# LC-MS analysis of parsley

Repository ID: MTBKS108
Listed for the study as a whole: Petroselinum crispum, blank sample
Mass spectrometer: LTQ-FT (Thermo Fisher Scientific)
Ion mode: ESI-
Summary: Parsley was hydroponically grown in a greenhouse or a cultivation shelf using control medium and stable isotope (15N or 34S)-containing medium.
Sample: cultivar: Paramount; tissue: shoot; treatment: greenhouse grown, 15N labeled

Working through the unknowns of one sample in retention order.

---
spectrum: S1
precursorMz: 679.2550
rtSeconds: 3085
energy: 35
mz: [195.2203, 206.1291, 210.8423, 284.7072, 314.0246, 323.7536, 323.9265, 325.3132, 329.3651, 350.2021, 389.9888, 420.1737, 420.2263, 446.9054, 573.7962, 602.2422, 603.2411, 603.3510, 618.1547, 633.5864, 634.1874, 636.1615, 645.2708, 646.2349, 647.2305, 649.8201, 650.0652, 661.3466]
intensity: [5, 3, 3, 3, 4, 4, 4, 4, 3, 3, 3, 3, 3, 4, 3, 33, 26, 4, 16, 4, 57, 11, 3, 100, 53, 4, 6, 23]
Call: Losses from the precursor: CH4O to 647.2305. Ranked ion formulas (unconfirmed): C28H43N2O17-, score 0.09. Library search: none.

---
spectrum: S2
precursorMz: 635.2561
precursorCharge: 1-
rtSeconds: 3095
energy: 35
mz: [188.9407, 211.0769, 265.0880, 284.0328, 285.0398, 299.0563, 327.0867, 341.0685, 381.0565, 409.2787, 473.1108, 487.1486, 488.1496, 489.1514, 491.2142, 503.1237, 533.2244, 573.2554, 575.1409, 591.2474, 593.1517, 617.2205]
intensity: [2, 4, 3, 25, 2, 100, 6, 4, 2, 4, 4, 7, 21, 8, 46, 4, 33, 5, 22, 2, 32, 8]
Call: Best ion formula, uncertain: C28H43O16-.
Assigned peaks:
  284.0328 C15H8O6-•
  299.0563 C16H11O6-
  327.0867 C18H15O6-
  491.2142 C22H35O12- (loss of C6H8O4)
  533.2244 C24H37O13- (loss of C4H6O3)
  573.2554 C27H41O13- (loss of CH2O3)

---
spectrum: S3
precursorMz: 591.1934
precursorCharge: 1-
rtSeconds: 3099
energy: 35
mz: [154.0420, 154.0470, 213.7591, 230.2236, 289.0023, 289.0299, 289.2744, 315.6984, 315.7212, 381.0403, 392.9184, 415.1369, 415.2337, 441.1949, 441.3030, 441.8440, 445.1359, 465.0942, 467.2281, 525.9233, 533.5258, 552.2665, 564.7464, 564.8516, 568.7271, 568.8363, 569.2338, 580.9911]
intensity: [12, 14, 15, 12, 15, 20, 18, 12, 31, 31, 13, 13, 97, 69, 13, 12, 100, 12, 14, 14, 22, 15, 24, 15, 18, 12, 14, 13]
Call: Best ion formula, uncertain: C25H35O16-. Some main peaks are unassigned, so the spectrum may be mixed.

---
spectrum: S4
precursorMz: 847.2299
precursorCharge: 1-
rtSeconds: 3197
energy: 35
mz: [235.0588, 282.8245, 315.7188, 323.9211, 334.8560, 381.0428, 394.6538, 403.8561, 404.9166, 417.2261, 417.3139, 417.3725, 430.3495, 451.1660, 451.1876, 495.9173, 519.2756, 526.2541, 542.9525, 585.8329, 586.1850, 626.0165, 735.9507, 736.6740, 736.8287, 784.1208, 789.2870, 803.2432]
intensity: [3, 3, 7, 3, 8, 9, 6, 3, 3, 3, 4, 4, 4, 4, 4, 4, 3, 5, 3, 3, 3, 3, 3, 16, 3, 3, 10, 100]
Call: Best ion formula, uncertain: C39H43O21-.
Assigned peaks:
  803.2432 C38H43O19- (loss of CO2)

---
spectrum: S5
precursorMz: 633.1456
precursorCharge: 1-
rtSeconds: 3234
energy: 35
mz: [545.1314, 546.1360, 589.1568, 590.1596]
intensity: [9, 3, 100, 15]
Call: Best ion formula, uncertain: C29H29O16-.
Assigned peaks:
  545.1314 C26H25O13- (loss of C3H4O3)
  589.1568 C28H29O14- (loss of CO2)

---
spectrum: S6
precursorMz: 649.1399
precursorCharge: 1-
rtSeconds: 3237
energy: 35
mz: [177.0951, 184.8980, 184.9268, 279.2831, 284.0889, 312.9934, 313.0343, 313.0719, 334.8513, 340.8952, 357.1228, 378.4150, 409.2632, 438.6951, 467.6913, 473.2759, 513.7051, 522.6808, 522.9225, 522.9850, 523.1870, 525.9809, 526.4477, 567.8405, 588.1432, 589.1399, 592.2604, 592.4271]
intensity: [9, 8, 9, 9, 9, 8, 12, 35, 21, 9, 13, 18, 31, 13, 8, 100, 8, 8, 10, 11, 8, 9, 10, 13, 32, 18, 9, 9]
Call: Best ion formula, uncertain: C29H29O17-. Some main peaks are unassigned, so the spectrum may be mixed.

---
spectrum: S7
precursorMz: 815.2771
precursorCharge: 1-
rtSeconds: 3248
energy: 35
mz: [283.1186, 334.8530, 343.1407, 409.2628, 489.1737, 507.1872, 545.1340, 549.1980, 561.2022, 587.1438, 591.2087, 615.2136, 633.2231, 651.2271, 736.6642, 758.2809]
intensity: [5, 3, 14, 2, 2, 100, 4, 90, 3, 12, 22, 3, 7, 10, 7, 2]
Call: Best ion formula, uncertain: C40H47O18-.
Assigned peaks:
  283.1186 C14H19O6-
  343.1407 C16H23O8-
  507.1872 C25H31O11-
  549.1980 C27H33O12-
  591.2087 C29H35O13-
  651.2271 C31H39O15- (loss of C9H8O3)

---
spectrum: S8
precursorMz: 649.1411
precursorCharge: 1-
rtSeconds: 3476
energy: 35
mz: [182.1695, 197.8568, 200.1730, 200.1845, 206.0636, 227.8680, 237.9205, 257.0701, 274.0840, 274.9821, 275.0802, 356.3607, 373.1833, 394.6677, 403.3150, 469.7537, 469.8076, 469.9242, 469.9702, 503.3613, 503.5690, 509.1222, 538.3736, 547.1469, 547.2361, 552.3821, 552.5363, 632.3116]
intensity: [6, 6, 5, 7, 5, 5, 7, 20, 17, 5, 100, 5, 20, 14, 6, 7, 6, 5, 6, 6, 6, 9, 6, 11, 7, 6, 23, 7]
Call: Best ion formula, uncertain: C29H29O17-. Some main peaks are unassigned, so the spectrum may be mixed.
